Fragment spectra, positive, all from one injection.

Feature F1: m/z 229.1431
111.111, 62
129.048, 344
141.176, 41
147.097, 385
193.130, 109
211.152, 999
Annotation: Best ion formula, uncertain: C12H21O4+. A better scan would help confirm this. Some main peaks are unassigned, so the spectrum may be mixed. RT 1.4 min.

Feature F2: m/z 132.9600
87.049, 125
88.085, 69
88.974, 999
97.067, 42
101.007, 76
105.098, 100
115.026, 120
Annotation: Likely inorganic or metal-containing ion. A better scan would help confirm this. RT 1.4 min.

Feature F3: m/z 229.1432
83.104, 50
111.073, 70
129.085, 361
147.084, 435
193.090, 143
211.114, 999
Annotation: Best ion formula, uncertain: C12H21O4+. A better scan would help confirm this. Some main peaks are unassigned, so the spectrum may be mixed. RT 1.4 min.

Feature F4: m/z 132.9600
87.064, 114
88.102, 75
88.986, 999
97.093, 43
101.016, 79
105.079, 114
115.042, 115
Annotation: Likely inorganic or metal-containing ion. A better scan would help confirm this. RT 1.4 min.

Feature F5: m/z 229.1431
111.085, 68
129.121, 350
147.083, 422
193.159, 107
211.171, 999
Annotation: Best ion formula, uncertain: C12H21O4+. A better scan would help confirm this. Some main peaks are unassigned, so the spectrum may be mixed. RT 1.5 min.

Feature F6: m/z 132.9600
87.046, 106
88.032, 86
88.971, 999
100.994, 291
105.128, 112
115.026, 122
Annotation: Likely inorganic or metal-containing ion. A better scan would help confirm this. RT 1.5 min.

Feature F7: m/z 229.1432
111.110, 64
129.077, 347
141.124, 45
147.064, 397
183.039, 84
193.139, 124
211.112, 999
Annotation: Composition C12H21O4+; not identified further. A better scan would help confirm this. Some main peaks are unassigned, so the spectrum may be mixed. RT 1.5 min.

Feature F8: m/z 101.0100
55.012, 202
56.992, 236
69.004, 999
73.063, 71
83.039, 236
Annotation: Likely inorganic or metal-containing ion. A better scan would help confirm this. RT 1.5 min.

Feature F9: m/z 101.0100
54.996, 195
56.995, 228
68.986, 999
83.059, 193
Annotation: Likely inorganic or metal-containing ion. A better scan would help confirm this. RT 1.5 min.

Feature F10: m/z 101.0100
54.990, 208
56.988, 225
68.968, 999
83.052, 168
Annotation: Likely inorganic or metal-containing ion. A better scan would help confirm this. RT 1.5 min.

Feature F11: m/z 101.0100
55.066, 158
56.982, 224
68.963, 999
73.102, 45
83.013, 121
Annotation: Likely inorganic or metal-containing ion. RT 1.6 min.

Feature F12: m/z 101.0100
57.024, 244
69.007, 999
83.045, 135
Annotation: Likely inorganic or metal-containing ion. A better scan would help confirm this. RT 1.6 min.

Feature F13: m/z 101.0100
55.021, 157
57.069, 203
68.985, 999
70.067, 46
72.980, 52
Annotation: Likely inorganic or metal-containing ion. A better scan would help confirm this. RT 1.6 min.

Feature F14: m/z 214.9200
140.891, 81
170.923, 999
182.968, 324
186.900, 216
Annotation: Likely inorganic or metal-containing ion. A better scan would help confirm this. RT 1.6 min.

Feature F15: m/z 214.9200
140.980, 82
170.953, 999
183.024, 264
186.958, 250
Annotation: Likely inorganic or metal-containing ion. A better scan would help confirm this. RT 1.6 min.

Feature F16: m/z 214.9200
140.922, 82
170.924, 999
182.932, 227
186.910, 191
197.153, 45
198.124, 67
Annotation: Likely inorganic or metal-containing ion. RT 1.6 min.

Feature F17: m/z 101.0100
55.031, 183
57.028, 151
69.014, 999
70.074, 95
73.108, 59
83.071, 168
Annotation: Likely inorganic or metal-containing ion. A better scan would help confirm this. RT 1.7 min.

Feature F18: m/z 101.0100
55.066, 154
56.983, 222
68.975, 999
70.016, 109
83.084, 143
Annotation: Likely inorganic or metal-containing ion. A better scan would help confirm this. RT 1.7 min.

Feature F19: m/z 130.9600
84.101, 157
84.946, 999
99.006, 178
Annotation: Likely inorganic or metal-containing ion. A better scan would help confirm this. RT 1.7 min.

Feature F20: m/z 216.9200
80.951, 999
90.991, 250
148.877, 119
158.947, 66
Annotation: Likely inorganic or metal-containing ion. RT 1.7 min.

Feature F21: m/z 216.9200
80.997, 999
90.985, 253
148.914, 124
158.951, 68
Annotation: Likely inorganic or metal-containing ion. A better scan would help confirm this. RT 1.8 min.

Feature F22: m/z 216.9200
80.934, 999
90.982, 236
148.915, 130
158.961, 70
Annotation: Likely inorganic or metal-containing ion. A better scan would help confirm this. RT 1.8 min.

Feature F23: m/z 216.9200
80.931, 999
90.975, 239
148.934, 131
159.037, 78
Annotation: Likely inorganic or metal-containing ion. RT 1.8 min.

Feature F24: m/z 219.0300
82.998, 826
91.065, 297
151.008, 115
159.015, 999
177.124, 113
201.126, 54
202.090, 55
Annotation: Likely inorganic or metal-containing ion. A better scan would help confirm this. RT 1.8 min.

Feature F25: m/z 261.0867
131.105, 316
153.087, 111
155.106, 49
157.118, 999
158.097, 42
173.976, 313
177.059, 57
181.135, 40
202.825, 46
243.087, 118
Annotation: Composition C8H18N2NaO4S+; not identified further. A better scan would help confirm this. RT 1.8 min.

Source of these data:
Acquired on: LTQ Orbitrap Velos (Thermo Scientific)
Study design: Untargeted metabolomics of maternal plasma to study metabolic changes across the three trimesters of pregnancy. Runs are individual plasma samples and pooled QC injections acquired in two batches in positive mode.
Run type: pooled QC
Data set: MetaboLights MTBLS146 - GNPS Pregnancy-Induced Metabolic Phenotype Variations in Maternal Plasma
